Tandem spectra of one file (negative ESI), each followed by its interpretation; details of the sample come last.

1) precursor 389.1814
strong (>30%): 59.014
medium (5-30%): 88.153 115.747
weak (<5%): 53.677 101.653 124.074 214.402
Composition C18H29O9-; not identified further. A better scan would help confirm this. The spectrum may be mixed. It comes off at 4.6 min. Collision energy 30.
Peak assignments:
- 59.014: C2H3O2-

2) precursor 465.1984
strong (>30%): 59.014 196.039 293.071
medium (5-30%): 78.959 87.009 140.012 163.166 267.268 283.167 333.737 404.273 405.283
Not annotated. The spectrum may be mixed. It comes off at 4.6 min. Collision energy 30.

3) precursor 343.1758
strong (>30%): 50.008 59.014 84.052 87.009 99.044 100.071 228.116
Best ion formula, uncertain: C17H27O7-. The spectrum may be mixed. It comes off at 4.5 min. Collision energy 30.
Peak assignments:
- 59.014: C2H3O2-
- 87.009: C3H3O3-
- 99.044: C5H7O2-
- 228.116: C15H16O2-•

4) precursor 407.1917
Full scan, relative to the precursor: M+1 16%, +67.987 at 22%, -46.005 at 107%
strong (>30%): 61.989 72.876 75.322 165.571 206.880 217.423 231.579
Best ion formula, uncertain: C18H31O10-. A better scan would help confirm this. Much of the strong signal is not assigned to this ion. It comes off at 4.5 min. Collision energy 30.

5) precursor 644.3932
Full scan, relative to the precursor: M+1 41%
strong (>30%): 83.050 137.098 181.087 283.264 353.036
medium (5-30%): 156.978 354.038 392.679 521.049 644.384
A weak lead: PE 28:3;O, C33H60NO9P, [M-H]-. It comes off at 4.5 min. Collision energy 30.
Peak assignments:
- 83.050: C5H7O-
- 137.098: C9H13O-
- 181.087: C10H13O3-
- 283.264: C18H35O2-

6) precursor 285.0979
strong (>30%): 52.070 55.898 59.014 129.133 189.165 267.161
Best ion formula, uncertain: C13H17O7-. A better scan would help confirm this. The spectrum may be mixed. It comes off at 4.5 min. Collision energy 30.

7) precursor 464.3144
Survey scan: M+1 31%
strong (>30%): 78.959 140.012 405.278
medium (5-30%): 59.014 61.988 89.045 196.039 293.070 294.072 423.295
Best ion formula, uncertain: C23H47NO6P-. Class: Glycerophospholipids. It comes off at 4.6 min. Collision energy 30.
Peak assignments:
- 59.014: C2H3O2-
- 78.959: O3P-
- 140.012: C2H7NO4P-
- 196.039: C5H11NO5P-
- 405.278: C21H42O5P- loss of C2H5NO

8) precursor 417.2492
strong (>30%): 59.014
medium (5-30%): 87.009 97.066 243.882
Best ion formula, uncertain: C21H37O8-. The spectrum may be mixed. It comes off at 4.6 min. Collision energy 30.
Peak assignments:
- 59.014: C2H3O2-
- 87.009: C3H3O3-
- 97.066: C6H9O-

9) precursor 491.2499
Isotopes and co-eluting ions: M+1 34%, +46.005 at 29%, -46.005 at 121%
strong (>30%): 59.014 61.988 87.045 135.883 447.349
Best ion formula, uncertain: C23H39O11-. A better scan would help confirm this. It comes off at 4.5 min. Collision energy 30.
Peak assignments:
- 59.014: C2H3O2-
- 87.045: C4H7O2-

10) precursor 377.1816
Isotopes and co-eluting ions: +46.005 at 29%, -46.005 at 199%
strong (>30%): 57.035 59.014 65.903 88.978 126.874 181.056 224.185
Best ion formula, uncertain: C17H29O9-. A better scan would help confirm this. Much of the strong signal is not assigned to this ion. It comes off at 4.5 min. Collision energy 30.

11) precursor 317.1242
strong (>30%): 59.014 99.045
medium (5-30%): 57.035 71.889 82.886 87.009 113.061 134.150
Best ion formula, uncertain: C14H21O8-. The spectrum may be mixed. It comes off at 4.6 min. Collision energy 30.
Peak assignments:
- 57.035: C3H5O-
- 59.014: C2H3O2-
- 87.009: C3H3O3-
- 99.045: C5H7O2-
- 113.061: C6H9O2-

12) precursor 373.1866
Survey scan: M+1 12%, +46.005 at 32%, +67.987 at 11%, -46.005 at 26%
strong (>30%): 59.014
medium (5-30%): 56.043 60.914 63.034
Best ion formula, uncertain: C18H29O8-. It comes off at 4.5 min. Collision energy 30.
Peak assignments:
- 59.014: C2H3O2-

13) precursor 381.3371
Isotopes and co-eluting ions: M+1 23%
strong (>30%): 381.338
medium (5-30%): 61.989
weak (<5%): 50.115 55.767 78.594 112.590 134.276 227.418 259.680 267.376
Best ion formula, uncertain: C24H45O3-. A better scan would help confirm this. It comes off at 4.5 min. Collision energy 30.

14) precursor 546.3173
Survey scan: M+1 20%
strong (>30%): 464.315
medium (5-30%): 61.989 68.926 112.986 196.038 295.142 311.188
Best ion formula, uncertain: C25H50NNaO8P-. Another ion of the same compound would help confirm this. It comes off at 4.5 min. Collision energy 30.
Peak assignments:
- 112.986: C2H2NaO4-
- 464.315: C23H47NO6P- loss of C2H3NaO2

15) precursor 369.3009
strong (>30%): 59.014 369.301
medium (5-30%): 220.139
Composition C22H41O4-; not identified further. A better scan would help confirm this. The spectrum may be mixed. It comes off at 4.5 min. Collision energy 30.
Peak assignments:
- 59.014: C2H3O2-
- 369.301: C22H41O4- (precursor)

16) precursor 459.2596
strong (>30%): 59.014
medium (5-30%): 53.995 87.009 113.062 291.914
Best ion formula, uncertain: C23H39O9-. The spectrum may be mixed. It comes off at 4.6 min. Collision energy 30.
Peak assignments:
- 59.014: C2H3O2-
- 87.009: C3H3O3-

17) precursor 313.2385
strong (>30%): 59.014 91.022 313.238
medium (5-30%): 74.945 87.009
Best ion formula, uncertain: C18H33O4-. The spectrum may be mixed. It comes off at 4.5 min. Collision energy 30.
Peak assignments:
- 59.014: C2H3O2-
- 87.009: C3H3O3-
- 313.238: C18H33O4- (precursor)

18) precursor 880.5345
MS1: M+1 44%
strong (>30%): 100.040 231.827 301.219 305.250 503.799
Best ion formula, uncertain: C47H79NO12P-. A better scan would help confirm this. It comes off at 4.5 min. Collision energy 30.

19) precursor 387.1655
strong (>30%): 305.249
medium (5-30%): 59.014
Best ion formula, uncertain: C18H27O9-. A better scan would help confirm this. Much of the strong signal is not assigned to this ion. The spectrum may be mixed. It comes off at 4.5 min. Collision energy 30.

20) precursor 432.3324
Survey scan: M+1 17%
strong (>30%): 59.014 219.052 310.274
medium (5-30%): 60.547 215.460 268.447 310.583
Best ion formula, uncertain: C23H46NO6-. A better scan would help confirm this. It comes off at 4.5 min. Collision energy 30.

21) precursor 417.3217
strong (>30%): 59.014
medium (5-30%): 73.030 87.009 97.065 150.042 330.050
Best ion formula, uncertain: C23H45O6-. The spectrum may be mixed. It comes off at 4.5 min. Collision energy 30.
Peak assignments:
- 59.014: C2H3O2-
- 73.030: C3H5O2-
- 87.009: C3H3O3-
- 97.065: C6H9O-

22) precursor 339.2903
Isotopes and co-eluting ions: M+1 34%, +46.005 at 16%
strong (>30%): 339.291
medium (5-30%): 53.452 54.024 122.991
Composition C21H39O3-; not identified further. A better scan would help confirm this. It comes off at 4.5 min. Collision energy 30.

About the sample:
Sample origin: Caenorhabditis elegans
Mass spectrometer: Thermo Orbitrap ID-X Tribrid
Study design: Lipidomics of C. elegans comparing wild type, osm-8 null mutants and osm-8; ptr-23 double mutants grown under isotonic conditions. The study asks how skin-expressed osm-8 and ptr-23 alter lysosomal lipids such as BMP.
Run details: material: whole worms (day 1 adults); method: negative mode lipidomics, C18; genotype: osm-8(dr170) ptr-23(dr180) double mutant; time: day 1 adult; medium: NGM plates with OP50, 51 mM NaCl
Title: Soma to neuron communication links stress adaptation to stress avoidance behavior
